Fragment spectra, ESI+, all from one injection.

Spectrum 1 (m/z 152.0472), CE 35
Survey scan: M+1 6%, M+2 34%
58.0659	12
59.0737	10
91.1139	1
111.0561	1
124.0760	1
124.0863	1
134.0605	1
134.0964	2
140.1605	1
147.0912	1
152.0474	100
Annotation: [M+K]+ of C6H11NO; best candidate, uncertain: Caprolactam, OC1=NCCCCC1. Another ion of the same compound would help confirm this. Confidence 0.57. Elutes at 20.4 min.
Peak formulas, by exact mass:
152.0474 C6H11KNO+ (precursor)
58.0659 C3H8N+ (C3H3KO lost)

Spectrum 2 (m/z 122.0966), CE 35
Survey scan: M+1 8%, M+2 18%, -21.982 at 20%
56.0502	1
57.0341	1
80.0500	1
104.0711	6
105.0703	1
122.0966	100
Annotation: Likely formula C8H11N ([M+H]+, ion C8H12N+). Elutes at 20.5 min.

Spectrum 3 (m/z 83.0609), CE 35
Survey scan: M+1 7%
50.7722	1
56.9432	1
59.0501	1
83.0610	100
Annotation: Ion formula probably C4H7N2+. Possibly formed in the source. Elutes at 21.1 min.

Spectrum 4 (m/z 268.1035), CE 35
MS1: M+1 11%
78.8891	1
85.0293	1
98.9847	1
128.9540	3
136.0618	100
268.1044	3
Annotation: Composition C10H14N5O4+; not identified further. This scan alone may not settle the call. Confidence 0.90. Elutes at 20.6 min.
Chance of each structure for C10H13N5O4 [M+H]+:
Adenosine, Nc1ncnc2c1ncn2C1OC(CO)C(O)C1O: 0.22
2-(hydroxymethyl)-5-(2-imino-1H-purin-9-yl)oxolane-3,4-diol, N=c1nc2c(c[nH]1)ncn2C1OC(CO)C(O)C1O: 0.03
2-(6-aminopurin-9-yl)-5-methoxyoxolane-3,4-diol, COC1OC(n2cnc3c(N)ncnc32)C(O)C1O: 0.03
none of these: 0.72

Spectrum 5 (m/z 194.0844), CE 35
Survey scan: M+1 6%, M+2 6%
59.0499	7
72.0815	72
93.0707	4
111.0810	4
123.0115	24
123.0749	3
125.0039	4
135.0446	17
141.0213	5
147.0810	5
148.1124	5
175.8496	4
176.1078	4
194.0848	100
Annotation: Ion formula probably C7H16NO3S+. Confidence 0.77. Elutes at 20.7 min.
Peak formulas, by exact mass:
194.0848 C7H16NO3S+ (precursor)
123.0115 C3H7O3S+ (C4H9N lost)
111.0810 C7H11O+ (H5NO2S lost)
93.0707 C7H9+
72.0815 C4H10N+
59.0499 C3H7O+

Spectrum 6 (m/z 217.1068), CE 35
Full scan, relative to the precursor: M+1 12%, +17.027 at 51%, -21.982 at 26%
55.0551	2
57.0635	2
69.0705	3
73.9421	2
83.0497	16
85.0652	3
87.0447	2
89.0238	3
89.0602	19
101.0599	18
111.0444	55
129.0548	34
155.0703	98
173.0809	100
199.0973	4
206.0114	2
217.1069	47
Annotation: [M+H]+ of C10H16O5; best candidate, uncertain: Lactone G (AA-DEG), O=C1CCCCC(=O)OCCOCCO1. Confidence 0.62. Elutes at 21.0 min.
Chance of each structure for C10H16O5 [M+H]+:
Lactone G (AA-DEG), O=C1CCCCC(=O)OCCOCCO1: 0.62
none of these: 0.38
Peak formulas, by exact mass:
217.1069 C10H17O5+ (precursor)
199.0973 C10H15O4+ (H2O lost)
173.0809 C8H13O4+ (C2H4O lost)
155.0703 C8H11O3+ (C2H6O2 lost)
129.0548 C6H9O3+ (C4H8O2 lost)
111.0444 C6H7O2+
101.0599 C5H9O2+
89.0602 C4H9O2+
83.0497 C5H7O+

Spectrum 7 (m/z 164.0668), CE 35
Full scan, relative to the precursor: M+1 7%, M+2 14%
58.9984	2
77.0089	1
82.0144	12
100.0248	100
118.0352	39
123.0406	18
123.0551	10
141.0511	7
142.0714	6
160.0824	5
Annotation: Reads as magnesium adduct ion (MgC6H10N3O+). Confidence 0.56. Elutes at 20.6 min.

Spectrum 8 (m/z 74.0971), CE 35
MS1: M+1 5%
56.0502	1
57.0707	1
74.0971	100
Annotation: Ion formula probably C4H12N+. Likely class: Organonitrogen compounds. Confidence 0.86. Elutes at 20.6 min.
Peak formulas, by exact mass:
74.0971 C4H12N+ (precursor)
57.0707 C4H9+ (NH3 lost)

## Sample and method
Sample metadata: a blank or control run
